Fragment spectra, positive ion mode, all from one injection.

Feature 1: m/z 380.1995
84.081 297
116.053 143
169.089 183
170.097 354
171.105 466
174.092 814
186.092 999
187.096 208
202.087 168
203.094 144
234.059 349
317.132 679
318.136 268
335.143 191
Neutral losses: C2H7N to 335.143. By mass alone: 84.081 C5H10N+. Formula: undetermined. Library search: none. RT = 1245 s

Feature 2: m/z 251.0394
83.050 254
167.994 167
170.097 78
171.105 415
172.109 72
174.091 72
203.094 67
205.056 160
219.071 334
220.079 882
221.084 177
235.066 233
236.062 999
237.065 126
By mass alone: 83.050 C5H7O+. Formula: undetermined. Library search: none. RT = 1245 s

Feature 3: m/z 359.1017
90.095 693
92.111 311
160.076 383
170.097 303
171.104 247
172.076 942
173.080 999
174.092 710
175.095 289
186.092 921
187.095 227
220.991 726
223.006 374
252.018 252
Formula: undetermined. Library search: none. RT = 1245 s

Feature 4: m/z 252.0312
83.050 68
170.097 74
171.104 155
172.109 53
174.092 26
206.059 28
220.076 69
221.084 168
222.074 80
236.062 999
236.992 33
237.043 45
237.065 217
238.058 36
Formula: undetermined. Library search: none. RT = 1245 s

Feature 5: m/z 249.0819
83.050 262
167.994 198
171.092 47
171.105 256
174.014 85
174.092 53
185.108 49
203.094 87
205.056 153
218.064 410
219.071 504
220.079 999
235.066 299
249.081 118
Neutral losses: CH2O to 219.071. Formula: undetermined. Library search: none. RT = 1246 s

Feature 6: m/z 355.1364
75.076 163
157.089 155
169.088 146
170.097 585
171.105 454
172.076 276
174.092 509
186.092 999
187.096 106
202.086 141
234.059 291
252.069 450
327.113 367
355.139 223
Formula: undetermined. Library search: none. RT = 1246 s

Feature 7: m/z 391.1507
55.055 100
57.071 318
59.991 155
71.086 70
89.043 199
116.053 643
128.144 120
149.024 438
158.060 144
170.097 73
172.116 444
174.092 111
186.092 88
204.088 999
By mass alone: 128.144 C8H18N+, 71.086 C5H11+, 57.071 C4H9+, 55.055 C4H7+. Formula: undetermined. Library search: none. RT = 1246 s

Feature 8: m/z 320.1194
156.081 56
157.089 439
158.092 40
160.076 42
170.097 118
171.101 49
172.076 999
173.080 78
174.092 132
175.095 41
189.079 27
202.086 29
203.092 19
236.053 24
By mass alone: 156.081 C11H10N+. Formula: undetermined. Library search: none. RT = 1246 s

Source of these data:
Source given for the study: environmental samples
Material: fracking fluid
Method: amino acid targeted analysis
Project: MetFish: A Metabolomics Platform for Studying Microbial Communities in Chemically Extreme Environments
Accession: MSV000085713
